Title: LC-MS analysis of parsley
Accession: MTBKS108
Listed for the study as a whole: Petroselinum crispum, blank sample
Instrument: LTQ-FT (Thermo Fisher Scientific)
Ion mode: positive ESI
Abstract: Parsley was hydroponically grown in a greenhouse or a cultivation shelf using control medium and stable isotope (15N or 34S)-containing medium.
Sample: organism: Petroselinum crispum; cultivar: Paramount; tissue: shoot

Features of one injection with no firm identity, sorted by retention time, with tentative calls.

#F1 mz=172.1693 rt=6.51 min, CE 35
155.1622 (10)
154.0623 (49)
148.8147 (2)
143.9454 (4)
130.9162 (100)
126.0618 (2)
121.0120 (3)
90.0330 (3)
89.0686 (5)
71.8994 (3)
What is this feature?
Ion formula probably C10H22NO+. A better scan would help confirm this. Much of the strong signal is not assigned to this ion.

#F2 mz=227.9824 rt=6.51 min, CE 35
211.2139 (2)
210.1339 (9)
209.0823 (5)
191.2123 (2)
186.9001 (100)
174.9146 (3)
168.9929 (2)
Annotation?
Reads as inorganic or metal-containing ion. A better scan would help confirm this. (p = 0.78)

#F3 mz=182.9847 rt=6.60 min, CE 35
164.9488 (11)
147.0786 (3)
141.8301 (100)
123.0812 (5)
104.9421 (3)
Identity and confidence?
Reads as inorganic or metal-containing ion. (p = 0.65) The spectrum may be mixed.

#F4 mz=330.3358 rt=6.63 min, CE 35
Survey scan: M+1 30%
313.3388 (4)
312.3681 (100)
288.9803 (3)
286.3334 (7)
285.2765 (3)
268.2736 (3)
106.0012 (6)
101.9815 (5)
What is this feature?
Ion formula probably C20H44NO2+. A better scan would help confirm this. Much of the strong signal is not assigned to this ion.

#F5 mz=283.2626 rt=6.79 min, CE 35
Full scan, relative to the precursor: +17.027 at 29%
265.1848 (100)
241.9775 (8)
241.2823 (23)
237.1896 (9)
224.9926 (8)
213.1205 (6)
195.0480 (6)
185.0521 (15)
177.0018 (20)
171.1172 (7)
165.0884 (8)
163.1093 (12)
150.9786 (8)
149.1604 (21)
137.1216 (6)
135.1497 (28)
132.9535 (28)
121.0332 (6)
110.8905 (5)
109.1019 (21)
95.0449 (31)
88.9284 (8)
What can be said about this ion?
Ion formula C18H35O2+; adduct and structure open. A better scan would help confirm this. Much of the strong signal is not assigned to this ion.

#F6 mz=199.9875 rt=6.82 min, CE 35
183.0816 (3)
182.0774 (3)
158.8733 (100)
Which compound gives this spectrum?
Reads as inorganic or metal-containing ion. A better scan would help confirm this. (p = 0.78) The spectrum may be mixed.

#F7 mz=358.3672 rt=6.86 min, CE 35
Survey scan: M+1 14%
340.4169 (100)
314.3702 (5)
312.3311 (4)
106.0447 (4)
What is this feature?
Ion formula probably C22H48NO2+. A better scan would help confirm this. Much of the strong signal is not assigned to this ion.

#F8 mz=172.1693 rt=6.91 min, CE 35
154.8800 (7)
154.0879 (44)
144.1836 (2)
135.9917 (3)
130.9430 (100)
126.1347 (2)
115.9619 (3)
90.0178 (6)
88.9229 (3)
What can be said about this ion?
Ion formula probably C10H22NO+. Much of the strong signal is not assigned to this ion. The spectrum may be mixed.

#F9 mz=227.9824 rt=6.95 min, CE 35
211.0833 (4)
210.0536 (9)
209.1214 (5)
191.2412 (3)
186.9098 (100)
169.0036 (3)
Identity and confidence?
Reads as inorganic or metal-containing ion. A better scan would help confirm this. (p = 0.78)

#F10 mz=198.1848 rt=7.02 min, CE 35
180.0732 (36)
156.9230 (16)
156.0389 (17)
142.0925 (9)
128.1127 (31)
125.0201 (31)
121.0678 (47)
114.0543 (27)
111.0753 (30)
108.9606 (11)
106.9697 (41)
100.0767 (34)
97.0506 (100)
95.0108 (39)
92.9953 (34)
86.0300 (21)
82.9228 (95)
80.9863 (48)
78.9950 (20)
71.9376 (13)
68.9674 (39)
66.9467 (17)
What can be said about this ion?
Ion formula probably C12H24NO+. Much of the strong signal is not assigned to this ion.

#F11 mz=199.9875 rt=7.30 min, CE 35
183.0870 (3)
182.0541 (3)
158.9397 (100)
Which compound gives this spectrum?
Reads as inorganic or metal-containing ion. A better scan would help confirm this. (p = 0.78) The spectrum may be mixed.

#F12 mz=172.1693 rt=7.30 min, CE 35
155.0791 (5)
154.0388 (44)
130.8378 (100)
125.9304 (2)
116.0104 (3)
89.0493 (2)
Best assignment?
Ion formula probably C10H22NO+. A better scan would help confirm this. Much of the strong signal is not assigned to this ion.

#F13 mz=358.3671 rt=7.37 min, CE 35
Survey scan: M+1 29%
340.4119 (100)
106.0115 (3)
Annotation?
Ion formula probably C22H48NO2+. Much of the strong signal is not assigned to this ion.

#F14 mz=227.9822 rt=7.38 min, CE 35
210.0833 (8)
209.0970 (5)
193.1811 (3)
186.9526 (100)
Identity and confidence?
Reads as inorganic or metal-containing ion. A better scan would help confirm this. (p = 0.78)

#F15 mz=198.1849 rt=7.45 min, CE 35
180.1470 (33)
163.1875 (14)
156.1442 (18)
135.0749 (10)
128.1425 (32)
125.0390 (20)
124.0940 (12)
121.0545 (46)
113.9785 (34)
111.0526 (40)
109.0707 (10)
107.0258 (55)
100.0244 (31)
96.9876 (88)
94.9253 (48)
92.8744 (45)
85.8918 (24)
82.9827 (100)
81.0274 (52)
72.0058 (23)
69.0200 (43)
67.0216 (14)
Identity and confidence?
Ion formula probably C12H24NO+. Much of the strong signal is not assigned to this ion.
